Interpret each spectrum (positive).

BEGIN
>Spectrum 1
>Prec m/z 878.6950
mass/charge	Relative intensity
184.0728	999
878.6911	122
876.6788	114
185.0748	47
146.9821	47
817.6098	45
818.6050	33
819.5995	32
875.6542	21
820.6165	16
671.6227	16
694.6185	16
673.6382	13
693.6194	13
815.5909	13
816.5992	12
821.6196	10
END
C52H97NO7P+; most likely C52H96NO7P as [M+H]+. No structure assigned. Retention time: 658 s.

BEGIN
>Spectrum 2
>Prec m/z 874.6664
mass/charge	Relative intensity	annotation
184.0722	999
874.6600	135	precursor
817.5985	134	C48H84NO7P+•
146.9824	82
815.5933	81	C49H84O7P+ (C3H9N lost)
185.0768	72
816.5940	70
872.6470	70
819.6133	43
443.2271	42
818.6115	39
811.5665	37
441.2434	37
693.6279	32
813.5630	27
431.3603	25
812.5582	24
445.3671	24
END
C52H93NO7P+; most likely C52H92NO7P as [M+H]+. No structure assigned. Likely class: Glycerophospholipids. This scan alone may not settle the call. Retention time: 662 s.

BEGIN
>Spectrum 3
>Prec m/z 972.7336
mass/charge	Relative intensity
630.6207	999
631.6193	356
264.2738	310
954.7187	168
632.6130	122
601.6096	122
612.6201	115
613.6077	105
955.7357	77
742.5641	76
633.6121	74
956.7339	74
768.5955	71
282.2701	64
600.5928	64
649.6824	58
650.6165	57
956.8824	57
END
Ion formula C54H102NO13+; adduct and structure open. Retention time: 641 s.

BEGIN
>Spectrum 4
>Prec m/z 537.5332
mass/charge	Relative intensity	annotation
282.2776	999	C18H36NO+
283.2812	168
281.2932	135
299.3059	100	C18H39N2O+
537.5383	31	precursor
295.1463	18
109.0613	16
254.2482	12
284.2822	12
221.1300	12
290.1666	12
135.1186	11
277.1800	11
351.1519	10
151.0719	10
281.3463	10
END
Tentatively N-[2-(hexadecanoylamino)ethyl]hexadecanamide, CCCCCCCCCCCCCCCC(=O)NCCNC(=O)CCCCCCCCCCCCCCC or a related isomer (C34H68N2O2, [M+H]+). Retention time: 635 s.
Structure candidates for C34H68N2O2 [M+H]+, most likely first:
  0.68 N-[2-(hexadecanoylamino)ethyl]hexadecanamide, CCCCCCCCCCCCCCCC(=O)NCCNC(=O)CCCCCCCCCCCCCCC
  0.32 none of these

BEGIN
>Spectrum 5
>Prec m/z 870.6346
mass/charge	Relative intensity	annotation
184.0721	999
811.5596	860	C49H80O7P+ (C3H9N lost)
870.6381	619	precursor
813.5671	589	C48H80NO7P+•
812.5677	504	C49H81O7P+•
815.5782	158	C48H82NO7P+•
688.5824	154	C50H74N+ (C2H15O7P lost)
687.5588	133	C46H73NO3+•
105.0738	115
101.0575	110
667.5933	104
146.9728	93
795.5914	92
669.6157	90	C45H81O3+
605.5620	87	C36H78O4P+
691.6014	87	C47H79O3+ (C5H10NO4P lost)
852.6826	85
441.1951	84
END
A weak lead: PC 44:7, C52H90NO8P, [M+H-H2O]+. Retention time: 645 s.

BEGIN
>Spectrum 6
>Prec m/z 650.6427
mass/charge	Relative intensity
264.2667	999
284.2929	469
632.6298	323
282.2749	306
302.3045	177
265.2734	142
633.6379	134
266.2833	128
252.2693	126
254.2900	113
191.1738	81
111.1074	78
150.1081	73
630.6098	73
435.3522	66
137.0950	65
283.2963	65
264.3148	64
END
Ion formula C42H84NO3+; adduct and structure open. Retention time: 638 s.

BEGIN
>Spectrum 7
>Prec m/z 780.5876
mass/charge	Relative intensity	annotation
184.0724	999
389.3079	319	C28H39N+•
361.2708	295
780.5891	143	precursor
723.4930	126
146.9828	122
639.5696	114	C43H75O3+ (C2H8NO4P lost)
599.5003	109	C39H67O4+ (C6H16NO3P lost)
337.2703	101
390.3098	100
387.2895	79	C25H39O3+
362.2825	77	C26H36N+
641.5766	77
577.5118	65
349.1617	64
339.2936	62
338.2718	61
724.4951	61
END
Tentative composition C45H83NO7P+. Retention time: 664 s.

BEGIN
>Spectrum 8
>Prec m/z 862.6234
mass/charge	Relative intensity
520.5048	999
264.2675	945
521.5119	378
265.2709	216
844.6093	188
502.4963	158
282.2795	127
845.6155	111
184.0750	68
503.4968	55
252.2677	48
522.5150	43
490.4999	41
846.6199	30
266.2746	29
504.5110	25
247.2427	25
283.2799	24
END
Ion formula C46H88NO13+; adduct and structure open. This scan alone may not settle the call. Retention time: 673 s.

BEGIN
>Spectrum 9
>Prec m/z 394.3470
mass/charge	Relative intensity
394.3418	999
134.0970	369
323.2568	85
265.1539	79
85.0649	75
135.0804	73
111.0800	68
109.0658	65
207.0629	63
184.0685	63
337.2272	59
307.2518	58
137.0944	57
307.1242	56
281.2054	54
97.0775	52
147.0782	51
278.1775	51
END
By mass alone: 135.0804 C9H11O+, 111.0800 C7H11O+, 85.0649 C5H9O+. No confident formula. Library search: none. Retention time: 637 s.

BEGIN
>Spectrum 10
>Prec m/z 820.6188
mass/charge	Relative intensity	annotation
184.0731	999
820.6193	100	precursor
818.6017	98
759.5230	67
757.5082	56
761.5453	54	C45H78O7P+ (C3H9N lost)
758.5248	52
185.0786	49
817.5966	48
816.5786	45
760.5259	43
765.5790	29
146.9811	27
635.5261	27
634.5308	24
816.6318	20
762.5469	19
764.5618	17
END
C48H87NO7P+; most likely C48H86NO7P as [M+H]+. No structure assigned. This scan alone may not settle the call. Retention time: 660 s.

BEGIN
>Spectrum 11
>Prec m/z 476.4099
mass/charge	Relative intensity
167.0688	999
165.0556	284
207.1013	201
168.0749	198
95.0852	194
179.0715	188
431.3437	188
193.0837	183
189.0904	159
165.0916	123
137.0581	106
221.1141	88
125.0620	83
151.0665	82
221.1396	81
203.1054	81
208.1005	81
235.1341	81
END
Tentative composition C30H54NO3+. This scan alone may not settle the call. Retention time: 663 s.

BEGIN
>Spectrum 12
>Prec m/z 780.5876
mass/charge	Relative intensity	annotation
184.0737	999
389.3078	259	C28H39N+•
361.2769	231	C26H35N+•
355.0696	152
390.3078	95
599.4979	92
357.0656	91
185.0792	89
146.9816	88
780.5953	83	precursor
371.0980	79
362.2746	77
639.5750	66
337.2737	63	C21H37O3+
723.4990	62
356.0725	62
392.2943	62	C27H38NO+
363.2904	61
END
Tentative composition C45H83NO7P+. This scan alone may not settle the call. Retention time: 643 s.

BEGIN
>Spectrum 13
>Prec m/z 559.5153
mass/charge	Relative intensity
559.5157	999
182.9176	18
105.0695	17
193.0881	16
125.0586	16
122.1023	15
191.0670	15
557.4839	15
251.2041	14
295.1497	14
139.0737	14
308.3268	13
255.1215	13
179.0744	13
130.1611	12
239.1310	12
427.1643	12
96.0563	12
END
Ion formula C34H68N2NaO2+; adduct and structure open. This ion alone may not settle the call. Retention time: 632 s.

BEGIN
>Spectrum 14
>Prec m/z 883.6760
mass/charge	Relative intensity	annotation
453.3328	999	C28H46NaO3+
454.3349	290
187.0365	156	C9H8NaO3+
184.0727	150
880.7123	27
185.0789	25
455.3336	24
881.7043	18
883.6720	15	precursor
188.0416	13
879.6958	12
453.2570	11
821.6115	10
END
Tentative composition C56H92NaO6+. This ion alone may not settle the call. Retention time: 663 s.

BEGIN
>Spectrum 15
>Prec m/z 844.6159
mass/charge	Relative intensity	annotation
184.0721	999
844.6174	159	precursor
785.5449	134	C45H79NaO7P+ (C3H9N lost)
787.5652	120
788.5567	69	C44H80NNaO7P+ (C4H8 lost)
185.0738	53
661.5702	47
789.5728	46	C45H83NaO7P+ (C3H5N lost)
786.5578	41
146.9803	32
783.5370	31
659.5362	26
664.5679	22
842.7258	21
842.6292	20
184.1353	18
124.9977	17
841.6875	17
END
Tentative composition C48H88NNaO7P+. Retention time: 653 s.

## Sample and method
Source: Homo sapiens
MS platform: maXis
Sample: extract: ethyl acetate and methanol; method: Bruker maXis Impact II, C18 reversed-phase LC-MS/MS; clinical group: cystic fibrosis; material: sputum
Study: Longitudinal CF Sputum Samples
